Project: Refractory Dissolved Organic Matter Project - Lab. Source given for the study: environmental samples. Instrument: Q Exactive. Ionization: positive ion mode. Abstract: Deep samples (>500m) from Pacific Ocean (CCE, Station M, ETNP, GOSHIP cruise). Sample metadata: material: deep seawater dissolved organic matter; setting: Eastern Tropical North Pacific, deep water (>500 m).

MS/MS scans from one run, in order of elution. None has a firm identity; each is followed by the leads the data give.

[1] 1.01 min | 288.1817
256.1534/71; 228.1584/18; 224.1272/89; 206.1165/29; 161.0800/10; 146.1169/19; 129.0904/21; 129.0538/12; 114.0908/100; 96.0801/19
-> Low-mass fragments fit 146.1169 C7H16NO2+, 129.0904 C7H13O2+, 114.0908 C6H12NO+, 96.0801 C6H10N+.

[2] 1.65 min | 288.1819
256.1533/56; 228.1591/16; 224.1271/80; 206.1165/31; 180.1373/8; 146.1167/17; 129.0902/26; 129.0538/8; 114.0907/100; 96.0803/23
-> Low-mass fragments fit 114.0907 C6H12NO+, 96.0803 C6H10N+.

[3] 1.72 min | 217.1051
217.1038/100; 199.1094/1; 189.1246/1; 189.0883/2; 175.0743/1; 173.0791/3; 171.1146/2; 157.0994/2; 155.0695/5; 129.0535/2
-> Best ion formula, uncertain: C9H14N4NaO+. This spectrum alone may not be enough to confirm it.

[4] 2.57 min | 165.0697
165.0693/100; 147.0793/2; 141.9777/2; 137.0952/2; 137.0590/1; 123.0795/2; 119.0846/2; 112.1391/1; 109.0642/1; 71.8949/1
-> No annotation.

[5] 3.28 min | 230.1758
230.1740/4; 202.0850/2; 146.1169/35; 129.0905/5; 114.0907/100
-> Low-mass fragments fit 146.1169 C7H16NO2+, 129.0905 C7H13O2+, 114.0907 C6H12NO+.

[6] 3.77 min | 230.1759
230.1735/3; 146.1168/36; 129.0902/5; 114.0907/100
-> Low-mass fragments fit 146.1168 C7H16NO2+, 129.0902 C7H13O2+, 114.0907 C6H12NO+.

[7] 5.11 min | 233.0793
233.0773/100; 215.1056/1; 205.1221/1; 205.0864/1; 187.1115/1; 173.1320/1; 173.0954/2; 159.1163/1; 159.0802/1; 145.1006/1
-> Low-mass fragments fit 145.1006 C11H13+.

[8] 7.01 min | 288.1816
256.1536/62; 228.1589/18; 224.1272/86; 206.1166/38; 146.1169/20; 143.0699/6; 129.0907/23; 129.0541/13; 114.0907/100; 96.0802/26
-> Mass differences fit C2H4O2 to 228.1589. Low-mass fragments fit 146.1169 C7H16NO2+, 143.0699 C7H11O3+, 129.0907 C7H13O2+, 129.0541 C6H9O3+, 114.0907 C6H12NO+, 96.0802 C6H10N+.

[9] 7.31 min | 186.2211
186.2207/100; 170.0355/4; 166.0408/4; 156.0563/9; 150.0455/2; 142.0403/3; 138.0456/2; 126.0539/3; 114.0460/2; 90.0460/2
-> Best ion formula, uncertain: C12H28N+. This spectrum alone may not be enough to confirm it.

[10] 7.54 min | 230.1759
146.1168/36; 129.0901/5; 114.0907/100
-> Low-mass fragments fit 146.1168 C7H16NO2+, 129.0901 C7H13O2+, 114.0907 C6H12NO+.

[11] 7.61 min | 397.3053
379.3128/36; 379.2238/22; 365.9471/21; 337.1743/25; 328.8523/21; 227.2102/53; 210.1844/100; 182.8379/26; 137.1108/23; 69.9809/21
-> Best ion formula, uncertain: C22H41N2O4+.

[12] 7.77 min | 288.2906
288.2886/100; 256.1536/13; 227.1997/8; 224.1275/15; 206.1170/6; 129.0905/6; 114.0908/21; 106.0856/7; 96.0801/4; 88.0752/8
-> Low-mass fragments fit 106.0856 C4H12NO2+, 88.0752 C4H10NO+.

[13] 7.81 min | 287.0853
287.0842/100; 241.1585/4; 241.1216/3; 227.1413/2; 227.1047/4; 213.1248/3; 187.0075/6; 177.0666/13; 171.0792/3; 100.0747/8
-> Low-mass fragments fit 171.0792 C12H11O+, 100.0747 C5H10NO+.

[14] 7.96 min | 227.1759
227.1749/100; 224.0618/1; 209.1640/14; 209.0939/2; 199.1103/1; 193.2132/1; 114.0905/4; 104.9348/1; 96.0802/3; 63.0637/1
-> C12H23N2O2+; most likely C12H22N2O2 as [M+H]+. No structure assigned. Estimated probability 0.76.
Structure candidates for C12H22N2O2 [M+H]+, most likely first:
  1,8-diazacyclotetradeca-7,14-diene-7,14-diol, OC1=NCCCCCC(O)=NCCCCC1: 11%
  1,8-diazacyclotetradecane-2,7-dione, O=C1CCCCC(=O)NCCCCCCN1: 5%
  not listed: 84%
Peak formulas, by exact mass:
  96.0802 C6H10N+
  114.0905 C6H12NO+
  209.1640 C12H21N2O+
  227.1749 C12H23N2O2+ (precursor)

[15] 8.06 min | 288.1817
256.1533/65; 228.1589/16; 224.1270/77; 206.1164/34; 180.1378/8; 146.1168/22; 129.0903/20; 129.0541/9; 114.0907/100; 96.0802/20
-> Low-mass fragments fit 146.1168 C7H16NO2+, 129.0903 C7H13O2+, 129.0541 C6H9O3+, 114.0907 C6H12NO+, 96.0802 C6H10N+.

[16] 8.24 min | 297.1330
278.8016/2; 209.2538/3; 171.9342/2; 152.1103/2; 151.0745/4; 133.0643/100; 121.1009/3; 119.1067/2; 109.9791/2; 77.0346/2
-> Formula candidates: C15H21O6+, score 0.45.

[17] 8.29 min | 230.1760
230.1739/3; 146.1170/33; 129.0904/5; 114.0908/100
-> Low-mass fragments fit 146.1170 C7H16NO2+, 129.0904 C7H13O2+, 114.0908 C6H12NO+.

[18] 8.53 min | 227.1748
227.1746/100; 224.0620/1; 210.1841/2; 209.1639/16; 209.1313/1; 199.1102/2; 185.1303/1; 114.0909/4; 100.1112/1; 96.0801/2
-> Best ion formula, uncertain: C12H23N2O2+. This spectrum alone may not be enough to confirm it. Estimated probability 0.84.
Structure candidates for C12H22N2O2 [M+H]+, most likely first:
  1,8-diazacyclotetradeca-7,14-diene-7,14-diol, OC1=NCCCCCC(O)=NCCCCC1: 16%
  1,8-diazacyclotetradecane-2,7-dione, O=C1CCCCC(=O)NCCCCCCN1: 3%
  not listed: 81%
Peak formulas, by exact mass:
  96.0801 C6H10N+
  100.1112 C6H14N+
  114.0909 C6H12NO+
  209.1639 C12H21N2O+
  227.1746 C12H23N2O2+ (precursor)

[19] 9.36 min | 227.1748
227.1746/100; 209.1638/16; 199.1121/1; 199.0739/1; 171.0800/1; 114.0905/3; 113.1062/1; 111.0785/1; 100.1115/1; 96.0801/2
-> C12H23N2O2+; most likely C12H22N2O2 as [M+H]+. No structure assigned. Estimated probability 0.75.
Structure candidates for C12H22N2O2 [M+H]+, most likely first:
  1,8-diazacyclotetradeca-7,14-diene-7,14-diol, OC1=NCCCCCC(O)=NCCCCC1: 11%
  1,8-diazacyclotetradecane-2,7-dione, O=C1CCCCC(=O)NCCCCCCN1: 5%
  not listed: 84%
Peak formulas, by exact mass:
  96.0801 C6H10N+
  100.1115 C6H14N+
  113.1062 C6H13N2+
  114.0905 C6H12NO+
  209.1638 C12H21N2O+
  227.1746 C12H23N2O2+ (precursor)

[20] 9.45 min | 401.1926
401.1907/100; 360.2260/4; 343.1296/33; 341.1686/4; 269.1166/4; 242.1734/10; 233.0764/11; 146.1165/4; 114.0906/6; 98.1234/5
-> Best ion formula, uncertain: C21H30NaO6+.

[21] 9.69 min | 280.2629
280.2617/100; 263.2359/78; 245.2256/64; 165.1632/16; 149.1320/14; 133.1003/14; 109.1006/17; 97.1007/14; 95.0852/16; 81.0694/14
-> Likely the lipid FA 18:2 amide (C18H33NO, [M+H]+). Estimated probability 0.79.
Peak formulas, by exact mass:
  81.0694 C6H9+
  95.0852 C7H11+
  97.1007 C7H13+
  109.1006 C8H13+
  133.1003 C10H13+
  149.1320 C11H17+
  165.1632 C12H21+
  245.2256 C18H29+
  263.2359 C18H31O+
  280.2617 C18H34NO+ (precursor)

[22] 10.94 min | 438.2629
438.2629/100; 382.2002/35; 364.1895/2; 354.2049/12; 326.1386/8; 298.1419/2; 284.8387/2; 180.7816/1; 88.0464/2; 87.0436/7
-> Best ion formula, uncertain: C27H36NO4+. Estimated probability 0.64.
Peak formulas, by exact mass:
  87.0436 C4H7O2+
  298.1419 C18H20NO3+
  354.2049 C22H28NO3+
  364.1895 C23H26NO3+
  382.2002 C23H28NO4+
  438.2629 C27H36NO4+ (precursor)

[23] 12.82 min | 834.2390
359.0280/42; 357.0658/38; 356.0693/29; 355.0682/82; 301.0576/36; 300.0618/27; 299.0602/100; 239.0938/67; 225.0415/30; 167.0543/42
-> Unknown.

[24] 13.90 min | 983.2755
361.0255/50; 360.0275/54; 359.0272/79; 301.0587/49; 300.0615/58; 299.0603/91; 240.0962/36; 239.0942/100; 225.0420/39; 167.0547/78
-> Likely siloxane background ion. Estimated probability 0.95.
